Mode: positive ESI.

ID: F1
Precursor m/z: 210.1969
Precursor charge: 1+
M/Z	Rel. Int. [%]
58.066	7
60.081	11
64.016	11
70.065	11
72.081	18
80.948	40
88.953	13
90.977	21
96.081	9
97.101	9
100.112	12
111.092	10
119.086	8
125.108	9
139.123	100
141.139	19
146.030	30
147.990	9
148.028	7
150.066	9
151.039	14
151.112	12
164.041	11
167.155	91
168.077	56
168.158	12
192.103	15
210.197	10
Ion formula probably C12H24N3+. Retention 5.9 min.
Annotated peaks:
  m/z 210.197 C12H24N3+ precursor
  m/z 167.155 C10H19N2+ (C2H5N lost)
  m/z 141.139 C8H17N2+ (C4H7N lost)
  m/z 139.123 C8H15N2+ (C4H9N lost)
  m/z 125.108 C7H13N2+ (C5H11N lost)
  m/z 111.092 C6H11N2+ (C6H13N lost)
  m/z 100.112 C6H14N+
  m/z 97.101 C7H13+
  m/z 96.081 C6H10N+
  m/z 72.081 C4H10N+
  m/z 70.065 C4H8N+
  m/z 60.081 C3H10N+
  m/z 58.066 C3H8N+

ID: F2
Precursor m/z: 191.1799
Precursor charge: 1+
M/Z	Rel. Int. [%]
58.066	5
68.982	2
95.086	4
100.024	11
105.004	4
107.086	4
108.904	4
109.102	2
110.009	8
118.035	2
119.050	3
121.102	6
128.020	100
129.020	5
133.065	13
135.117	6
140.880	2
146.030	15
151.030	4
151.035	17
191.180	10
Ion formula probably C14H23+. A better scan would help confirm this. Much of the strong signal is not assigned to this ion. Retention 6.0 min.

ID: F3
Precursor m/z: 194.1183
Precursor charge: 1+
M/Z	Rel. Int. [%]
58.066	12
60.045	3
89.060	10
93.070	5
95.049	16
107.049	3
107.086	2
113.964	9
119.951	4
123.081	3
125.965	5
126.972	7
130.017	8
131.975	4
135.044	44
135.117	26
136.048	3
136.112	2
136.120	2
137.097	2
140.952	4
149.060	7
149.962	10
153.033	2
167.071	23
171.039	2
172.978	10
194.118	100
Likely formula C11H15NO2 ([M+H]+, ion C11H16NO2+). A better scan would help confirm this. Retention 5.9 min.
Annotated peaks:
  m/z 194.118 C11H16NO2+ precursor
  m/z 149.060 C9H9O2+ (C2H7N lost)
  m/z 137.097 C9H13O+ (C2H3NO lost)
  m/z 136.112 C9H14N+ (C2H2O2 lost)
  m/z 135.117 C10H15+ (CHNO2 lost)
  m/z 135.044 C8H7O2+ (C3H9N lost)
  m/z 123.081 C8H11O+ (C3H5NO lost)
  m/z 107.086 C8H11+ (C3H5NO2 lost)
  m/z 107.049 C7H7O+ (C4H9NO lost)
  m/z 95.049 C6H7O+ (C5H9NO lost)
  m/z 93.070 C7H9+
  m/z 60.045 C2H6NO+
  m/z 58.066 C3H8N+

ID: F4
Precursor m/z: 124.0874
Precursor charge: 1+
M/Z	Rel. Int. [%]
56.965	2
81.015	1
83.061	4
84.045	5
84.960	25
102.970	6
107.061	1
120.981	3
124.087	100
Ion formula probably C6H10N3+. Possibly formed in the source. Retention 5.9 min.

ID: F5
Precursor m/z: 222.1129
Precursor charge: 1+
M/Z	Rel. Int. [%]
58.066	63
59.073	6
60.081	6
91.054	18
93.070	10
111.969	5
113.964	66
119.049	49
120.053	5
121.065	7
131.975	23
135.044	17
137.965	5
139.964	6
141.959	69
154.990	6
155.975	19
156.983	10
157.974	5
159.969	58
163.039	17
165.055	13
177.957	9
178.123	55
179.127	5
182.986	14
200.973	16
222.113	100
Ion formula probably C12H16NO3+. Retention 5.9 min.

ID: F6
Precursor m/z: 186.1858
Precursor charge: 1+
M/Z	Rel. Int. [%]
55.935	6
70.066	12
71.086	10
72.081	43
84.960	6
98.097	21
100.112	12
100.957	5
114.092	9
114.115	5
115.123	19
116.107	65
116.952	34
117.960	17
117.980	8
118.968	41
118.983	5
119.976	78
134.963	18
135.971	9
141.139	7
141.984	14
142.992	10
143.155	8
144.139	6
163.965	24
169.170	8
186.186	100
Likely formula C11H23NO ([M+H]+, ion C11H24NO+). Much of the strong signal is not assigned to this ion. Retention 6.0 min.

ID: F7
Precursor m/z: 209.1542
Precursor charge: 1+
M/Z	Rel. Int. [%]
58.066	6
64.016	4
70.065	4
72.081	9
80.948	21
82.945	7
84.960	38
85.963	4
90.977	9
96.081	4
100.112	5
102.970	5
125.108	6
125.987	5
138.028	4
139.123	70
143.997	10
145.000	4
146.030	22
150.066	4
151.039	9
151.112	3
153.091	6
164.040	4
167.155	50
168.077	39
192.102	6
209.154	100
Ion formula probably C13H21O2+. This spectrum alone may not be enough to confirm it. Much of the strong signal is not assigned to this ion. Retention 5.9 min.

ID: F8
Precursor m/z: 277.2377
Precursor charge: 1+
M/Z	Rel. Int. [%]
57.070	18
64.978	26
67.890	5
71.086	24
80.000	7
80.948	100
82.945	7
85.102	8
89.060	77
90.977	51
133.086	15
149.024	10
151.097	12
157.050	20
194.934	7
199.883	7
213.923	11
Composition C15H33O4+; not identified further. Much of the strong signal is not assigned to this ion. Retention 6.1 min.

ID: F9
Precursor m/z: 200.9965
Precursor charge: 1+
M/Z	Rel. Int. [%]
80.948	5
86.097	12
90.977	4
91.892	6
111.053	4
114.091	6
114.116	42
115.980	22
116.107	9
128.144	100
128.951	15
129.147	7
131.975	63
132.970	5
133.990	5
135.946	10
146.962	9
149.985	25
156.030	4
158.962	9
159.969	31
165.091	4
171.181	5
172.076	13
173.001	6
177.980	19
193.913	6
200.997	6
Reads as inorganic or metal-containing ion. Retention 5.8 min.

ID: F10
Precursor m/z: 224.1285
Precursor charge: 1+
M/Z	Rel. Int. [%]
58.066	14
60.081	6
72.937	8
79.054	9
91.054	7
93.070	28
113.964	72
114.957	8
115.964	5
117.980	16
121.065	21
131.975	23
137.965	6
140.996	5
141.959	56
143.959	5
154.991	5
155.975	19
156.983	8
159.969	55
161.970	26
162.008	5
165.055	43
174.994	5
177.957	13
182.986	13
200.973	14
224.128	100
Ion formula probably C12H18NO3+. A better scan would help confirm this. Much of the strong signal is not assigned to this ion. Retention 6.1 min.

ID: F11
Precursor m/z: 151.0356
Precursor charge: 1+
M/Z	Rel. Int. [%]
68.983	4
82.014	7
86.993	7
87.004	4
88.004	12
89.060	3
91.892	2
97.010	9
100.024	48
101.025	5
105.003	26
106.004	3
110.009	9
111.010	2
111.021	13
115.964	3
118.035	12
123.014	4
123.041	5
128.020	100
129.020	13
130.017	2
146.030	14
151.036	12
Likely magnesium adduct ion: MgC5H7N2O2+. Retention 5.9 min.

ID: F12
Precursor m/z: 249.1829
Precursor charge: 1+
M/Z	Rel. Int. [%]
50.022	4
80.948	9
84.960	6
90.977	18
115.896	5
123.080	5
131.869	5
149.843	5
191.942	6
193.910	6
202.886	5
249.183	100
Composition C14H26NaO2+; not identified further. Another ion of the same compound would help confirm this. Retention 6.0 min.

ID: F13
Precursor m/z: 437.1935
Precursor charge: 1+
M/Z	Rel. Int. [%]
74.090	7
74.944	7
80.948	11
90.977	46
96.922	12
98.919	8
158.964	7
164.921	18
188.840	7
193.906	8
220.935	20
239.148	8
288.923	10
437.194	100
Ion formula probably C24H30NaO6+. A better scan would help confirm this. Much of the strong signal is not assigned to this ion. Retention 5.9 min.

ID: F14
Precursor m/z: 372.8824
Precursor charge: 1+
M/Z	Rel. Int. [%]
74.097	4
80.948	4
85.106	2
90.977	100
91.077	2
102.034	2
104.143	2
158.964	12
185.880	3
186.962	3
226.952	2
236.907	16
Reads as inorganic or metal-containing ion. Retention 6.0 min.

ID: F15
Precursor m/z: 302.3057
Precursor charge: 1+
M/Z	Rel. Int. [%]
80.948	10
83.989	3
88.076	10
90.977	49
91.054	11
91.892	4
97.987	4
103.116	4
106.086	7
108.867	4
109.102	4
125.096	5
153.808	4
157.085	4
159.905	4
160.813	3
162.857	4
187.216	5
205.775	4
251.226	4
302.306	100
Ion formula probably C18H40NO2+. Retention 5.9 min.

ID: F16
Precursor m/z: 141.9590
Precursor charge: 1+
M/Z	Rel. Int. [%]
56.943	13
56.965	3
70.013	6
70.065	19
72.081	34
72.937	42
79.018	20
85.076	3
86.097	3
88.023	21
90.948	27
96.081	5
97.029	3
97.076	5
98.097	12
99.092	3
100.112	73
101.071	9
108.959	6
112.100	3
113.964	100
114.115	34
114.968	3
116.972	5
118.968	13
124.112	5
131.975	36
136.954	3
Reads as inorganic or metal-containing ion. A better scan would help confirm this. Retention 6.0 min.

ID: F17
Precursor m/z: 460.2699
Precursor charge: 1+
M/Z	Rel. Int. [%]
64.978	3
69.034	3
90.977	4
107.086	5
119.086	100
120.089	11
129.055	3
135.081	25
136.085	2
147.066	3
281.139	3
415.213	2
Low-mass fragments fit 135.081 C9H11O+, 119.086 C9H11+. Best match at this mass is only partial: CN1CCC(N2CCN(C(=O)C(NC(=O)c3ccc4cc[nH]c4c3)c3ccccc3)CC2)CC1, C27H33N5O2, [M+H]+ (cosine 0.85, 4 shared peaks). Retention 5.9 min.

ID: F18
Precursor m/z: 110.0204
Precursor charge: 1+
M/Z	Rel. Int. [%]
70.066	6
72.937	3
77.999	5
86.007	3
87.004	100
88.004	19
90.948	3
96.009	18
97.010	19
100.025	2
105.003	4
Likely magnesium adduct ion: MgC2H4N3O+. A better scan would help confirm this. Retention 5.9 min.

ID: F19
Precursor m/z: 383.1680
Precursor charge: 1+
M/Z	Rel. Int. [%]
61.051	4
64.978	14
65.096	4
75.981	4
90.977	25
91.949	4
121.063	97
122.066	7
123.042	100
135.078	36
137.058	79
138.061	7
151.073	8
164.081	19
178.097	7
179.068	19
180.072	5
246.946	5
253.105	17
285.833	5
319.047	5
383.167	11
Ion formula probably C17H28NaO8+. Another ion of the same compound would help confirm this. Retention 6.0 min.
Annotated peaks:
  m/z 383.167 C17H28NaO8+ precursor
  m/z 253.105 C11H18NaO5+
  m/z 179.068 C8H12NaO3+
  m/z 151.073 C7H12NaO2+
  m/z 137.058 C6H10NaO2+
  m/z 135.078 C7H12NaO+
  m/z 123.042 C5H8NaO2+
  m/z 121.063 C6H10NaO+

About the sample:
Mass spectrometer: Q Exactive
Run type: blank
Data set: Nicotine Feeding Response Metabolomics
MassIVE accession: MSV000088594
